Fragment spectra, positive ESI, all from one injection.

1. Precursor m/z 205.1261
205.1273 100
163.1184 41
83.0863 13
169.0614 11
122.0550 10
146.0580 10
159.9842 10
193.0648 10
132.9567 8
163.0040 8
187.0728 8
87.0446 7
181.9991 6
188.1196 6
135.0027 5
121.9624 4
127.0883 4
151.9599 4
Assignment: No annotation. RT = 2.5 min

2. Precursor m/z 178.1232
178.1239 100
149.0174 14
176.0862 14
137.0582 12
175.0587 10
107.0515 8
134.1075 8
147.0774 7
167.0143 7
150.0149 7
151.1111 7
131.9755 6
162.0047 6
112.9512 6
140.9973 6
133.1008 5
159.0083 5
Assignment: Tentative composition C11H16NO+. A better scan would help confirm this. RT = 2.6 min

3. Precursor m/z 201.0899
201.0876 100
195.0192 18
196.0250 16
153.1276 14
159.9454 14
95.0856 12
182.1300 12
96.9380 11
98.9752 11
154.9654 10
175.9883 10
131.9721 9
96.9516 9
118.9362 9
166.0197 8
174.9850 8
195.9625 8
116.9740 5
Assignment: Tentative composition C11H14NaO2+. This ion alone may not settle the call. RT = 2.6 min

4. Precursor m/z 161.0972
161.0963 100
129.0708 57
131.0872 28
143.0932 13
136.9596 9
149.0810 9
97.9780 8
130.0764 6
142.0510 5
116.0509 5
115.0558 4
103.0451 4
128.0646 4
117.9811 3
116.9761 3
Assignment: Tentative composition C11H13O+. A better scan would help confirm this. RT = 2.6 min

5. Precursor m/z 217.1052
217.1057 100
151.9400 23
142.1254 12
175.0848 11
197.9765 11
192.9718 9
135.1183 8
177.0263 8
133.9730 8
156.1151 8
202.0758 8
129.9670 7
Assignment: Tentative composition C9H14N4NaO+. A better scan would help confirm this. RT = 2.7 min

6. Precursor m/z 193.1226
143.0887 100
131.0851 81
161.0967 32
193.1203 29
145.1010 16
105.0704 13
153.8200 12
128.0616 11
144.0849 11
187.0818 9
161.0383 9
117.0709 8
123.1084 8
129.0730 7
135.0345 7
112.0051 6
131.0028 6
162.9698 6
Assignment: Composition C12H17O2+; not identified further. A better scan would help confirm this. Confidence 0.95. RT = 2.7 min.
Peak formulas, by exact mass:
  193.1203 precursor
  161.0967 C11H13O+ (CH4O lost)
  145.1010 C11H13+ (CH4O2 lost)
  131.0851 C10H11+ (C2H6O2 lost)
  117.0709 C9H9+ (C3H8O2 lost)
  105.0704 C8H9+ (C4H8O2 lost)

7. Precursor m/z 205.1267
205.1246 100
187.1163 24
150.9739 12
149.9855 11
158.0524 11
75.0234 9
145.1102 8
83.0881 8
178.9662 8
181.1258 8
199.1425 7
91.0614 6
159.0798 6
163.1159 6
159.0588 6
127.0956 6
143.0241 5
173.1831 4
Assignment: Tentative composition C10H21O2S+. A better scan would help confirm this. RT = 2.7 min

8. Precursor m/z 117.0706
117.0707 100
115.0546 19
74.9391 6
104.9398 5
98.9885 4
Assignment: Composition C9H9+; not identified further. A better scan would help confirm this. RT = 2.7 min

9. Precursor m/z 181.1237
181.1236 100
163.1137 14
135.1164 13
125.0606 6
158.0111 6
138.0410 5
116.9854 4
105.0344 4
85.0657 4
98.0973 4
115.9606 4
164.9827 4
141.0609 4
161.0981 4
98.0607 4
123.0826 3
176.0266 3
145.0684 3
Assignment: Composition C11H17O2+; not identified further. A better scan would help confirm this. RT = 2.9 min

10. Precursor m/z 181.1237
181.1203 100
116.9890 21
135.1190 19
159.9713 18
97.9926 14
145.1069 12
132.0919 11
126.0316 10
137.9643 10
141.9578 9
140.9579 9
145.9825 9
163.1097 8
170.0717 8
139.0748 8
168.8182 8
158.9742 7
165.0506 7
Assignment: Composition C11H17O2+; not identified further. A better scan would help confirm this. RT = 3.0 min

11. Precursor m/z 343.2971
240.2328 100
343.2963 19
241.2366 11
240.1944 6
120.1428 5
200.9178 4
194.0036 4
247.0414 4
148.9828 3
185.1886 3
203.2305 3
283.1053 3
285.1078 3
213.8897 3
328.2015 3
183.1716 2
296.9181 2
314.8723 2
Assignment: Composition C19H39N2O3+; not identified further. A better scan would help confirm this. Confidence 0.98. RT = 3.1 min.
Peak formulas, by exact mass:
  343.2963 precursor
  240.2328 C15H30NO+
  240.1944 C14H26NO2+

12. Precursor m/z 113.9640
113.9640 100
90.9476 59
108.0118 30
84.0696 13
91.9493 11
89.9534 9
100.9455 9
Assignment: Reads as inorganic or metal-containing ion. Confidence 0.80. RT = 3.3 min

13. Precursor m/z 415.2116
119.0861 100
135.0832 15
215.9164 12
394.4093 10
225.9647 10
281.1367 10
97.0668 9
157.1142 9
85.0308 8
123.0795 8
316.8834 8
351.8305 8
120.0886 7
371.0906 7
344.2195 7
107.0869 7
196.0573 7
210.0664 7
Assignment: C24H31O6+; most likely C24H30O6 as [M+H]+. No structure assigned. Confidence 0.76. RT = 3.6 min.
Peak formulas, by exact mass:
  281.1367 C15H21O5+
  123.0795 C8H11O+
  119.0861 C9H11+

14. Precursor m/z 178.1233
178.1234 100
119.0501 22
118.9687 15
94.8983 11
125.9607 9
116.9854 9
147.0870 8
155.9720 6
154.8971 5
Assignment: Composition C11H16NO+; not identified further. A better scan would help confirm this. RT = 3.9 min

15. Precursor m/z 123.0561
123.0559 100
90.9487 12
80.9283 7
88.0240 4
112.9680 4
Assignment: Tentative composition C6H7N2O+. A better scan would help confirm this. RT = 4.0 min

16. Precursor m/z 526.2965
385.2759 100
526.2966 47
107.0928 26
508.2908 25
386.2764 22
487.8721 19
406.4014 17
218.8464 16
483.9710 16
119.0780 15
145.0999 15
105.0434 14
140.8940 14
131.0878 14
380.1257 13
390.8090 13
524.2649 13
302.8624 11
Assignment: Composition C27H45NO7P+; not identified further. A better scan would help confirm this. RT = 4.0 min

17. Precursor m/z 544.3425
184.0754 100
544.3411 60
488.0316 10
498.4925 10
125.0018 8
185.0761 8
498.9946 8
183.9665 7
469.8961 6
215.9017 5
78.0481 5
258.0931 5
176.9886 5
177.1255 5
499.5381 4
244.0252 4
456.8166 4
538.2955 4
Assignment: A weak lead: LPC 20:4, C28H50NO7P, [M+H]+. A better scan would help confirm this. Confidence 0.68. RT = 4.0 min.
Peak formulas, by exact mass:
  544.3411 precursor
  184.0754 C12H10NO+

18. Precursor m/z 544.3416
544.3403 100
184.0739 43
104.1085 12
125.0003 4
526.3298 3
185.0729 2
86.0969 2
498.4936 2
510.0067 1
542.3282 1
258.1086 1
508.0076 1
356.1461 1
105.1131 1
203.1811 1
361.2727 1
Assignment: C28H51NO7P+; most likely C28H50NO7P as [M+H]+. No structure assigned. A better scan would help confirm this. Confidence 0.81. RT = 4.1 min.
Peak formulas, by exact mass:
  544.3403 precursor
  526.3298 C28H49NO6P+ (H2O lost)
  125.0003 C2H6O4P+
  86.0969 C5H12N+

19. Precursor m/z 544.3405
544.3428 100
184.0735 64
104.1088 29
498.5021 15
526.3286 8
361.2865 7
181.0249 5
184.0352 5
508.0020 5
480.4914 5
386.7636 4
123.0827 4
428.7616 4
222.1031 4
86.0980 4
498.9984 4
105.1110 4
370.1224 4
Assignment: A weak lead: LPC 20:4, C28H50NO7P, [M+H]+. Confidence 0.65. RT = 4.2 min.
Peak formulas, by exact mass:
  544.3428 precursor
  526.3286 C28H49NO6P+ (H2O lost)
  184.0735 C5H15NO4P+
  184.0352 C4H11NO5P+
  181.0249 C5H10O5P+

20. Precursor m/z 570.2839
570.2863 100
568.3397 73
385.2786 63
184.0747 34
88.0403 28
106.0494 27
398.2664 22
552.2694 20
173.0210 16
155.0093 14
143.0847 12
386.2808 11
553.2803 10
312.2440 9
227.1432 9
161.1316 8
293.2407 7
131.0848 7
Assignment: Composition C28H45NO9P+; not identified further. Confidence 0.96. RT = 4.2 min.
Peak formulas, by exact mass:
  570.2863 precursor
  552.2694 C28H43NO8P+ (H2O lost)
  227.1432 C16H19O+
  184.0747 C12H10NO+
  173.0210 C3H10O6P+
  161.1316 C12H17+
  155.0093 C3H8O5P+
  143.0847 C11H11+
  131.0848 C10H11+
  106.0494 C3H8NO3+
  88.0403 C3H6NO2+

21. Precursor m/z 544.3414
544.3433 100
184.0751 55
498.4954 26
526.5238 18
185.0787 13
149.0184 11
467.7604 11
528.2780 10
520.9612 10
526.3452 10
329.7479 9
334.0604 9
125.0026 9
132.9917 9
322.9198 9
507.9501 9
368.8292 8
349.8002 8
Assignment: Composition C28H51NO7P+; not identified further. A better scan would help confirm this. RT = 4.2 min

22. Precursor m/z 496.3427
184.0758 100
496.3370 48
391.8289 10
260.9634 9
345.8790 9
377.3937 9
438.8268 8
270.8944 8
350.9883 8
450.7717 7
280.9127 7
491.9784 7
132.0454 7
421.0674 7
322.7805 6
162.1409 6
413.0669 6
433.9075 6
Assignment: Composition C24H51NO7P+; not identified further. A better scan would help confirm this. Confidence 0.96. RT = 4.2 min.
Peak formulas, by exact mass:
  496.3370 precursor
  184.0758 C12H10NO+
  132.0454 C8H6NO+

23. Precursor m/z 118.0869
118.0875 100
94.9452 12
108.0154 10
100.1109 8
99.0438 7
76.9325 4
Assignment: Tentative composition C5H12NO2+. RT = 4.4 min

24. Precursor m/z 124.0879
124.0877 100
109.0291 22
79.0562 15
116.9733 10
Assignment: Tentative composition C6H10N3+. A better scan would help confirm this. RT = 4.5 min

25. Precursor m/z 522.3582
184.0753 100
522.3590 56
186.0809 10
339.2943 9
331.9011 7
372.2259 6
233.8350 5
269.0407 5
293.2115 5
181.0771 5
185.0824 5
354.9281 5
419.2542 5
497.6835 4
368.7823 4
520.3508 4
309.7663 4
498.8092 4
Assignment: Tentative composition C26H53NO7P+. Confidence 0.58. RT = 4.5 min.
Peak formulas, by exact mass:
  522.3590 precursor
  419.2542 C21H40O6P+
  184.0753 C12H10NO+

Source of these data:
Mass spectrometer: maXis
Sample: run type: pooled QC
Project: CalTech murine model autism study
